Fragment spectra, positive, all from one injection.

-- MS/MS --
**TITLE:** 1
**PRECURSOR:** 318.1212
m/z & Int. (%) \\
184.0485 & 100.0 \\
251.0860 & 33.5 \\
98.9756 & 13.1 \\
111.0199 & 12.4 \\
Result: Tentative composition C19H16N3O2+. This scan alone may not settle the call. Eluted at 5.1 min.
Assigned peaks: 184.0485 = C10H6N3O+ (C9H10O lost)

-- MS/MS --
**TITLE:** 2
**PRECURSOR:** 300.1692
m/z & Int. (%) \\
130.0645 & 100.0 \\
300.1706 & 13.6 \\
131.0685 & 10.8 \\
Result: Ion C17H22N3O2+, likely [M+H]+ of C17H21N3O2; structure open. Eluted at 5.9 min.
Assigned peaks: 130.0645 = C9H8N+ (C8H14N2O2 lost) | 300.1706 = C17H22N3O2+ precursor

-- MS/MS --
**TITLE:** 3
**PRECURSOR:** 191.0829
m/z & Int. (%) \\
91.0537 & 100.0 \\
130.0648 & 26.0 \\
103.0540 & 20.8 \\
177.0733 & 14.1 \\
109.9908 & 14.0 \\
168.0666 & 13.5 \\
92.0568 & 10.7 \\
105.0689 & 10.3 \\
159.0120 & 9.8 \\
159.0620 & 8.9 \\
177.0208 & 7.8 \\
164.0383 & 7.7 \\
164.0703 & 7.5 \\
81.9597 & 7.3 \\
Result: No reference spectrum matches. Formula: undetermined. By mass alone: 130.0648 C9H8N+, 103.0540 C8H7+, 91.0537 C7H7+. Often a marker: 130.0648 (indole methylene), 91.0537 (benzyl or tropylium); isomers are possible. Eluted at 6.2 min.

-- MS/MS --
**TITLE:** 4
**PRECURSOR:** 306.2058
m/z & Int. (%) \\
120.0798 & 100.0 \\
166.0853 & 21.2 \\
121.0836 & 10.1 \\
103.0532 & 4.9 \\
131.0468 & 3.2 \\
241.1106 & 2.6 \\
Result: Ion C18H28NO3+, likely [M+H]+ of C18H27NO3; structure open. Class: Carboxylic acids and derivatives. Eluted at 10.6 min.
Assigned peaks: 103.0532 = C8H7+ | 120.0798 = C8H10N+ (C10H18O3 lost) | 166.0853 = C9H12NO2+ (C9H16O lost)
Candidates for C18H27NO3 [M+H]+, with the chance of each: Phe-C9:0, CCCCCCCCC(=O)NC(Cc1ccccc1)C(=O)O (0.30) | not listed (0.70)

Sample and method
Organism or sample type: Burkholderia
Mass spectrometer: impact
This injection: strain: Burkholderia dolosa AU1058; medium: LB; extract: ethyl acetate; time: 48 h
Project: Burkholderia trimethoprim LB
Keywords: Burkholderia, Trimethoprim
